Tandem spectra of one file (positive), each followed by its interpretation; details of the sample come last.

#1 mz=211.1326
intense, >50%: m/z 105.0339 [C7H5O+ (C5H14O2 lost)]
moderate, 10-50%: m/z 149.0601 [C9H9O2+ (C3H10O lost)] 95.0494 [C6H7O+ (C6H12O2 lost)]
faint, <10%: m/z 150.0623 106.0385 77.0396 [C6H5+ (C6H14O3 lost)]
Ion C12H19O3+, likely [M+H]+ of C12H18O3; structure open. A better scan would help confirm this. Confidence 0.72. Retention 297 s.

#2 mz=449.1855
intense, >50%: m/z 449.1854 [precursor] 278.1387 204.0438 124.0867
moderate, 10-50%: m/z 447.2336 326.1060 289.0753 279.1399 247.0875 234.1487 227.1283 225.1130 218.1525 217.1464 [C11H21O4+] 216.1374 186.0322 162.1267 150.0543 146.0623 134.0606 125.0936 [C6H14NaO+] 106.0661 104.0496 99.0817 [C6H11O+]
faint, <10%: m/z 433.2611 351.2139 212.1058 205.0472 174.1268 161.0810 [C7H13O4+] 151.0578 137.0968 [C9H13O+] 131.0841 123.0461 [C7H7O2+] 120.0811 120.0458
Best ion formula, uncertain: C21H30NaO9+. A better scan would help confirm this. Confidence 0.63. Retention 298 s.

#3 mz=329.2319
intense, >50%: m/z 149.0597 [C9H9O2+ (C9H24O3 lost)]
moderate, 10-50%: m/z 293.2107 [C18H29O3+ (2 H2O lost)] 211.1324 [C12H19O3+ (C6H14O2 lost)] 193.1218 147.1169 [C11H15+ (C7H18O5 lost)] 125.0958 [C8H13O+] 107.0861 [C8H11+] 105.0339 [C7H5O+] 95.0857 [C7H11+]
faint, <10%: m/z 294.2151 275.2009 [C18H27O2+ (3 H2O lost)] 175.1103 165.1286 [C11H17O+ (C7H16O4 lost)] 163.1114 [C11H15O+ (C7H18O4 lost)] 157.1245 [C9H17O2+ (C9H16O3 lost)] 157.1012 [C12H13+ (C6H20O5 lost)] 153.0903 [C9H13O2+ (C9H20O3 lost)] 151.1125 [C10H15O+ (C8H18O4 lost)] 149.0955 [C10H13O+ (C8H20O4 lost)] 139.1119 [C9H15O+ (C9H18O4 lost)] 135.1162 [C10H15+ (C8H18O5 lost)] 133.1019 [C10H13+ (C8H20O5 lost)] 131.0864 [C10H11+ (C8H22O5 lost)] 123.0799 [C8H11O+] 121.1000 [C9H13+] 119.0854 [C9H11+] 109.0651 [C7H9O+] 105.0703 [C8H9+] 97.1017 [C7H13+] 95.0487 [C6H7O+] 93.0692 [C7H9+] 91.0548 [C7H7+] 83.0865 [C6H11+] 81.0713 [C6H9+] 81.0331 [C5H5O+] 79.0546 [C6H7+]
Tentatively the lipid FA 18:2;O3 (C18H32O5, [M+H]+). Confidence 0.58. Retention 299 s.

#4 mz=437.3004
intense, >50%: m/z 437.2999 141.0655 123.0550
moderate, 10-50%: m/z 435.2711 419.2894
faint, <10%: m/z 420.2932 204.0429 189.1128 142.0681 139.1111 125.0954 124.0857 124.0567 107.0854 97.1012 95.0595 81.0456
Losses from the precursor: H2O to 419.2894. Fragments with one fitting formula: 97.1012 C7H13+, 81.0456 C4H5N2+. Retention 303 s.

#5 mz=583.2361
intense, >50%: m/z 583.2366 [precursor] 523.2148 [C24H36NaO11+ (C2H4O2 lost)]
moderate, 10-50%: m/z 581.3617 580.3523 524.2180 463.1928 [C22H32NaO9+ (C4H8O4 lost)] 403.1728 [C20H28NaO7+ (C6H12O6 lost)] 343.1523 [C18H24NaO5+] 267.1580 201.1260 143.0845
faint, <10%: m/z 581.2997 579.3464 563.3592 525.2183 523.1601 464.1934 404.1738 387.1992 369.2024 [C21H30NaO4+] 349.1978 [C18H30NaO5+] 345.1647 338.1098 337.1018 [C9H21O13+] 283.1284 261.1469 261.1087 [C13H18NaO4+] 247.0826 219.1036 [C13H15O3+] 202.1306 183.1167 159.1170 157.1018 [C12H13+] 144.0882 125.0587 117.0696
Best ion formula, uncertain: C26H40NaO13+. Confidence 0.58. Retention 303 s.

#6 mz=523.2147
intense, >50%: m/z 523.2153 [precursor] 521.3047 463.1931 [C22H32NaO9+ (C2H4O2 lost)]
moderate, 10-50%: m/z 521.3356 520.3071 464.2000 403.1758 343.1491 267.1548 262.1110 261.1078 215.0215 [C8H7O7+] 201.1266 183.1164 159.1161 157.1021 [C12H13+] 135.0791 [C7H12NaO+] 125.0956 123.0805 117.0697
faint, <10%: m/z 404.1720 321.1736 [C18H25O5+] 283.1512 283.1275 281.1756 263.1186 261.1490 223.1136 [C16H15O+] 163.1117 163.0751 149.0967 [C10H13O+] 143.0860 [C11H11+] 133.1012 127.1101 111.0795 95.0854
Ion C24H36NaO11+, likely [M+Na]+ of C24H36O11; structure open. Confidence 0.70. Retention 304 s.

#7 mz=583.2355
intense, >50%: m/z 583.2341 [precursor] 523.2126 [C24H36NaO11+ (C2H4O2 lost)]
moderate, 10-50%: m/z 581.3581 581.2902 580.3530 524.2173 464.1948 463.1919 [C22H32NaO9+ (C4H8O4 lost)] 403.1713 [C20H28NaO7+ (C6H12O6 lost)] 343.1472 321.1708 267.1574 201.1266 159.1171 143.0844
faint, <10%: m/z 485.2031 465.2035 [C20H33O12+ (C6H7NaO lost)] 369.1999 353.0988 347.1769 337.1015 [C9H21O13+] 309.2045 283.1273 268.1588 261.1487 261.1081 [C13H18NaO4+] 243.0602 221.1583 183.1172 173.0935 [C10H14NaO+] 163.0742 155.1048 [C7H16NaO2+] 135.0780 [C7H12NaO+] 125.0978 [C8H13O+] 107.0501 [C7H7O+] 91.0536
Best ion formula, uncertain: C26H40NaO13+. Confidence 0.72. Retention 307 s.

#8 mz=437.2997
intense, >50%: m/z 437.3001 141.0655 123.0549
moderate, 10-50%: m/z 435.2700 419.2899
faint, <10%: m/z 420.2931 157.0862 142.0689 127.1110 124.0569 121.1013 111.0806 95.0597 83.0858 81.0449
Losses from the precursor: H2O to 419.2899. Fragments with one fitting formula: 83.0858 C6H11+. Retention 309 s.

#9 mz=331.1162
intense, >50%: m/z 149.0592 [C9H9O2+ (C9H10O4 lost)]
moderate, 10-50%: m/z 165.0542 [C9H9O3+ (C9H10O3 lost)] 150.0620 121.0279 [C7H5O2+] 113.0596 [C6H9O2+] 105.0334 [C7H5O+]
faint, <10%: m/z 166.0582
Ion C18H19O6+, likely [M+H]+ of C18H18O6; structure open. Confidence 0.77. Retention 310 s.
Possible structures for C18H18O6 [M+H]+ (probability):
O=C(OCCOCCOC(=O)c1ccc(O)cc1)c1ccccc1 (in silico): 0.16
O=C(OCCOCCOC(=O)c1ccccc1O)c1ccccc1 (in silico): 0.03
other: 0.81

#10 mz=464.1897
intense, >50%: m/z 149.0588 [C9H9O2+]
moderate, 10-50%: m/z 461.2489 149.0243 [C8H5O3+] 105.0337 [C7H5O+]
faint, <10%: m/z 462.2925 462.2540 462.2191 461.2948 445.2635 393.0864 365.1967 318.1843 295.0927 289.1342 261.1088 251.1243 247.0995 [C14H15O4+] 240.2302 231.1217 227.1234 209.1159 [C12H17O3+] 197.0122 193.1214 193.0876 [C11H13O3+] 165.1281 [C11H17O+] 165.0931 [C10H13O2+] 159.1163 157.1012 [C12H13+] 153.0901 [C9H13O2+] 151.1153 150.0622 147.1152 145.0957 133.0995 125.0957 [C8H13O+] 111.0432 [C6H7O2+]
Ion C23H30NO9+, likely [M+NH4]+ of C23H26O9; structure open. Class: Benzene and substituted derivatives. A better scan would help confirm this. Confidence 0.90. Retention 311 s.
Possible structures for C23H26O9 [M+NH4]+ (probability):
O=C(OCCOCCOC(=O)c1ccccc1C(=O)OCCOCCO)c1ccccc1 (in silico): 0.07
O=C(OCCOCCOCCOCCOC(=O)c1ccccc1C(=O)O)c1ccccc1 (in silico): 0.07
other: 0.86

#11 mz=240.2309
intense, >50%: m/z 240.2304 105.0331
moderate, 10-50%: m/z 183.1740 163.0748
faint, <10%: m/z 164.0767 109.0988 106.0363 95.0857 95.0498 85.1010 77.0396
The ion is C15H30NO+. A better scan would help confirm this. Retention 313 s.

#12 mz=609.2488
intense, >50%: m/z 609.2483 [precursor] 549.2292 [C26H38NaO11+ (C2H4O2 lost)]
moderate, 10-50%: m/z 550.2310 489.2086 429.1828 227.1415 143.0854
faint, <10%: m/z 607.3339 551.2338 491.2171 490.2119 430.1873 387.2091 387.1676 370.1668 369.1646 365.1380 347.1844 337.1021 [C9H21O13+] 309.1463 [C18H22NaO3+] 293.1701 287.1620 [C16H24NaO3+] 249.1249 [C16H18NaO+] 245.1453 228.1407 189.1227 183.1129 181.0999 169.0977 157.0993 144.0901 131.0857 [C10H11+] 129.0670 125.0947 [C6H14NaO+] 119.0854 105.0710 [C8H9+]
Ion C28H42NaO13+, likely [M+Na]+ of C28H42O13; structure open. A better scan would help confirm this. Confidence 0.90. Retention 315 s.

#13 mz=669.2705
intense, >50%: m/z 669.2695 [precursor] 609.2495 [C28H42NaO13+ (C2H4O2 lost)]
moderate, 10-50%: m/z 610.2505 550.2304 549.2278 [C26H38NaO11+ (C4H8O4 lost)] 489.2095 [C24H34NaO9+ (C6H12O6 lost)] 387.1678 353.1929 353.0974 338.1061 337.1017 227.1413 [C14H20NaO+]
faint, <10%: m/z 667.3575 667.3217 611.2646 [C28H44NaO13+ (C2H2O2 lost)] 490.2057 430.1883 429.1796 371.1723 369.1660 [C20H26NaO5+] 354.1945 354.1003 351.1727 347.1829 337.1986 309.1464 305.1744 288.1665 287.1626 283.1526 245.1489 228.1470 185.1298 169.1005 163.1128 [C11H15O+] 163.0740 [C8H12NaO2+]
Best ion formula, uncertain: C30H46NaO15+. A better scan would help confirm this. Confidence 0.68. Retention 317 s.

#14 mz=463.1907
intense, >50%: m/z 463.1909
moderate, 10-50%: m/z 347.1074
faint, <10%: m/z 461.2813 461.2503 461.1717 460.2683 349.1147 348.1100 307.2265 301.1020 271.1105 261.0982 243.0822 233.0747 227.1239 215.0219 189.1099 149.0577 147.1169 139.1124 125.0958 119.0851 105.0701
Best ion formula, uncertain: C22H32NaO9+. A better scan would help confirm this. Retention 321 s.

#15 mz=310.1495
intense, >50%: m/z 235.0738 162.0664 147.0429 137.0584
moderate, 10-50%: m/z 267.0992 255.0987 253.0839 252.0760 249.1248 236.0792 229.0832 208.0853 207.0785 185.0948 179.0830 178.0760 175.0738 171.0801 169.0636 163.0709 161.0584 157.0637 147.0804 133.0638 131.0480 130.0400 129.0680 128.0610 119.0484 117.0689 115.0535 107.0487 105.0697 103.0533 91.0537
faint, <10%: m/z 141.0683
Reads as calcium adduct ion (CaC12H30O4S+). Confidence 0.56. Retention 321 s.

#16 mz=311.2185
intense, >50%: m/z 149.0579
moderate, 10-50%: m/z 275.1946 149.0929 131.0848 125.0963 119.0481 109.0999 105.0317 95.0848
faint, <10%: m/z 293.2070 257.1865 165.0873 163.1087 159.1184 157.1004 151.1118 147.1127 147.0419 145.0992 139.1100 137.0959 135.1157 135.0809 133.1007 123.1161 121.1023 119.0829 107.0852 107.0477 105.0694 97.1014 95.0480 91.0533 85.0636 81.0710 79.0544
Fragments with one fitting formula: 97.1014 C7H13+, 81.0710 C6H9+. Retention 328 s.

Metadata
Organism or sample type: Homo sapiens
Mass spectrometer: maXis
Preparation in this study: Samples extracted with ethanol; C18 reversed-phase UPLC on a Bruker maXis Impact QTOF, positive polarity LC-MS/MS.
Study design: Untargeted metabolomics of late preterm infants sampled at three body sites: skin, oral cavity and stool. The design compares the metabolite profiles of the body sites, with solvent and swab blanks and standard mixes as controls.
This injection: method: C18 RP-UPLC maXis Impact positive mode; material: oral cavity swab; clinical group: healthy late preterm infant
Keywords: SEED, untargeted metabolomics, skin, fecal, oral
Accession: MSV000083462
